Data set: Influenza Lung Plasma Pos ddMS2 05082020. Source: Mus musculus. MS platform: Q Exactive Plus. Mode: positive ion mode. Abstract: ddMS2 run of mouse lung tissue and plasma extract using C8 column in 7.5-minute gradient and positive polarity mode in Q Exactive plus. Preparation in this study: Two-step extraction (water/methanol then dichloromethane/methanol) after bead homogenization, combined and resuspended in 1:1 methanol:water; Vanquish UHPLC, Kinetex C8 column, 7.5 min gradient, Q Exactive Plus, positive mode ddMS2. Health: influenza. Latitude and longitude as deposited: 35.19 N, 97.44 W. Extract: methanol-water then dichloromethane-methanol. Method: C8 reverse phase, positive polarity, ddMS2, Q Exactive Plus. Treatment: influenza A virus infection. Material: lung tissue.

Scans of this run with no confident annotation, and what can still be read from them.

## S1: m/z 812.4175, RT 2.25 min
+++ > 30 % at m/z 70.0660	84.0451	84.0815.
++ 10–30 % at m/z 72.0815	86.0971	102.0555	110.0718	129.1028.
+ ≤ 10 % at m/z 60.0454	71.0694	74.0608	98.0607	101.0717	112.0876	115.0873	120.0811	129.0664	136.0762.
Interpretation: Fragments with one fitting formula: 120.0811 C8H10N+, 112.0876 C5H10N3+, 110.0718 C5H8N3+, 102.0555 C4H8NO2+, 101.0717 C4H9N2O+, 86.0971 C5H12N+, 84.0815 C5H10N+, 84.0451 C4H6NO+, 72.0815 C4H10N+, 70.0660 C4H8N+, 60.0454 C2H6NO+. Possible markers: 110.0718 (histidine immonium), 86.0971 (leucine or isoleucine immonium), 84.0815 (lysine or pipecolate immonium). No confident formula. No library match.

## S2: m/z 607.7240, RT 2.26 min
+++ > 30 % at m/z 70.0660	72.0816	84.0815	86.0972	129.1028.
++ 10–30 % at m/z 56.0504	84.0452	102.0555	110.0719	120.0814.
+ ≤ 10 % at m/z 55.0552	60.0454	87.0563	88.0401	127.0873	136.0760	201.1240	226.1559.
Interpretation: Fragments with one fitting formula: 127.0873 C6H11N2O+, 120.0814 C8H10N+, 110.0719 C5H8N3+, 102.0555 C4H8NO2+, 88.0401 C3H6NO2+, 86.0972 C5H12N+, 84.0815 C5H10N+, 84.0452 C4H6NO+, 72.0816 C4H10N+, 70.0660 C4H8N+, 60.0454 C2H6NO+, 56.0504 C3H6N+, 55.0552 C4H7+. Possible markers: 120.0814 (phenylalanine immonium), 110.0719 (histidine immonium), 84.0815 (lysine or pipecolate immonium). No confident formula. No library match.

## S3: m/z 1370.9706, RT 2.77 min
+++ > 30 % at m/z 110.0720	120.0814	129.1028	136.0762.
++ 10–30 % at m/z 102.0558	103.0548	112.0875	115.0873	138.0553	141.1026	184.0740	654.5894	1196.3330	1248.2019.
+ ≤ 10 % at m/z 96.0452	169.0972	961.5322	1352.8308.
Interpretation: Fragments with one fitting formula: 120.0814 C8H10N+, 115.0873 C5H11N2O+, 112.0875 C5H10N3+, 110.0720 C5H8N3+, 103.0548 C8H7+, 102.0558 C4H8NO2+, 96.0452 C5H6NO+. Possible markers: 120.0814 (phenylalanine immonium), 110.0720 (histidine immonium). No confident formula. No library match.

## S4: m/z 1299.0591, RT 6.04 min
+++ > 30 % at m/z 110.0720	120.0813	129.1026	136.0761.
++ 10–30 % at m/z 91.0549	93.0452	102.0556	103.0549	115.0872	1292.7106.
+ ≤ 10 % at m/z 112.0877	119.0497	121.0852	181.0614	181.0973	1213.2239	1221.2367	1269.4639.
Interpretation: Fragments with one fitting formula: 120.0813 C8H10N+, 115.0872 C5H11N2O+, 112.0877 C5H10N3+, 110.0720 C5H8N3+, 103.0549 C8H7+, 102.0556 C4H8NO2+, 93.0452 C5H5N2+, 91.0549 C7H7+. Possible markers: 120.0813 (phenylalanine immonium), 110.0720 (histidine immonium), 91.0549 (benzyl or tropylium). No confident formula. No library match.
